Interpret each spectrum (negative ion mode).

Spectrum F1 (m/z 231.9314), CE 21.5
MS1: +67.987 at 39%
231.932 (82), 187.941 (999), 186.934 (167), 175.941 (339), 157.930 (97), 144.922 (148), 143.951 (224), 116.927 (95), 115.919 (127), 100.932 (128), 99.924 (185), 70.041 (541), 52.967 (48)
Likely inorganic or metal-containing ion. Retention 1643 s.

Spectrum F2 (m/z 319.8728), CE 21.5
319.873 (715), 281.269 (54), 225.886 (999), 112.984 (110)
Likely inorganic or metal-containing ion. This scan alone may not settle the call. Retention 1642 s.

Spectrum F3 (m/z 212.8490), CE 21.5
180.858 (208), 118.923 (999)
Likely inorganic or metal-containing ion. The spectrum may be mixed. Retention 1644 s.

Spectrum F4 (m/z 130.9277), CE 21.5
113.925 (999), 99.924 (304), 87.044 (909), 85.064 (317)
Likely inorganic or metal-containing ion. This scan alone may not settle the call. The spectrum may be mixed. Retention 1644 s.

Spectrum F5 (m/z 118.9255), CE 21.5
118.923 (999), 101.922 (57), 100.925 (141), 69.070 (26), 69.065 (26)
Likely inorganic or metal-containing ion. The spectrum may be mixed. Retention 1644 s.

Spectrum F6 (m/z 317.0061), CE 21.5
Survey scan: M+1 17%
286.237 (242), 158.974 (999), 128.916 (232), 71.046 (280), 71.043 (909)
Likely inorganic or metal-containing ion. This scan alone may not settle the call. Retention 1642 s.

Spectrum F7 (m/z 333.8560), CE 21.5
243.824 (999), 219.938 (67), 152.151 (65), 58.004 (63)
Likely inorganic or metal-containing ion. Retention 1642 s.

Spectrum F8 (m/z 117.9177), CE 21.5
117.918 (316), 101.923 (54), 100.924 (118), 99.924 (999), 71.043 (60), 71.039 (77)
Likely inorganic or metal-containing ion. This scan alone may not settle the call. The spectrum may be mixed. Retention 1643 s.

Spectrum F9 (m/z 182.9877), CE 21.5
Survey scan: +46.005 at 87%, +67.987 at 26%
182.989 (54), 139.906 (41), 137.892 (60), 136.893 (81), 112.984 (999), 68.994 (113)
Likely inorganic or metal-containing ion. Retention 1644 s.

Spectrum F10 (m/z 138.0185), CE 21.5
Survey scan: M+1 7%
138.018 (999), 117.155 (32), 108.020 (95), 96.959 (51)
Likely inorganic or metal-containing ion. This scan alone may not settle the call. Retention 1643 s.

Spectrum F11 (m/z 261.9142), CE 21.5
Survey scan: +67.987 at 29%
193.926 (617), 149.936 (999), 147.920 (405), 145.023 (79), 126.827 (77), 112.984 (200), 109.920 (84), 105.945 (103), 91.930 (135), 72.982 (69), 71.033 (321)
Likely inorganic or metal-containing ion. Retention 1642 s.

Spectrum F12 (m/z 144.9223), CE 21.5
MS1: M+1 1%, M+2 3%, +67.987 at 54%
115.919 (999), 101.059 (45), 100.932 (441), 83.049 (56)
Likely inorganic or metal-containing ion. Retention 1644 s.

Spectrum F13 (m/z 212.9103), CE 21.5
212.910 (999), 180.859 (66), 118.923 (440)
Likely inorganic or metal-containing ion. Retention 1643 s.

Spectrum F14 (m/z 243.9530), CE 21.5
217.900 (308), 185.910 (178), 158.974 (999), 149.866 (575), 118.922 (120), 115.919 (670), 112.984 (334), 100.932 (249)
Likely inorganic or metal-containing ion. Retention 1646 s.

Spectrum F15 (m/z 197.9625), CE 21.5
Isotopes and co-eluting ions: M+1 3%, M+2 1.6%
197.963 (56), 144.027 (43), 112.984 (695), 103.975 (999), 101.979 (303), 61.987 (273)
Likely inorganic or metal-containing ion. Retention 1646 s.

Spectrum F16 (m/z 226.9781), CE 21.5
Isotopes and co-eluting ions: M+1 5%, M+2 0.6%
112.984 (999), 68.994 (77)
Likely inorganic or metal-containing ion. This scan alone may not settle the call. Retention 1646 s.

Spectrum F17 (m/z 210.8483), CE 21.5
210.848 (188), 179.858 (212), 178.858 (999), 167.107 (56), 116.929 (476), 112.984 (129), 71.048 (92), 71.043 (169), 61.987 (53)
Likely inorganic or metal-containing ion. The spectrum may be mixed. Retention 1642 s.

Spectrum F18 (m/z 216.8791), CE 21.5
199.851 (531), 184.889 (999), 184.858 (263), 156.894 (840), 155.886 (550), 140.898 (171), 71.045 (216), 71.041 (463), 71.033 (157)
Likely inorganic or metal-containing ion. The spectrum may be mixed. Retention 1645 s.

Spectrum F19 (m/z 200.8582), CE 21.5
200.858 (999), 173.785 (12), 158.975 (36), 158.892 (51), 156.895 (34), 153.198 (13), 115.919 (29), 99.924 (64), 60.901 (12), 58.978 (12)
Likely inorganic or metal-containing ion. Retention 1644 s.

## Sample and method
Species: Solanum lycopersicum
Mass spectrometer: Thermo Q Exactive Plus Orbitrap
Extract: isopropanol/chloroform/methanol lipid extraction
Strain: Moneymaker
Method: C30 reversed phase, negative mode
Material: roots
Treatment: control (no waterlogging)
Sample: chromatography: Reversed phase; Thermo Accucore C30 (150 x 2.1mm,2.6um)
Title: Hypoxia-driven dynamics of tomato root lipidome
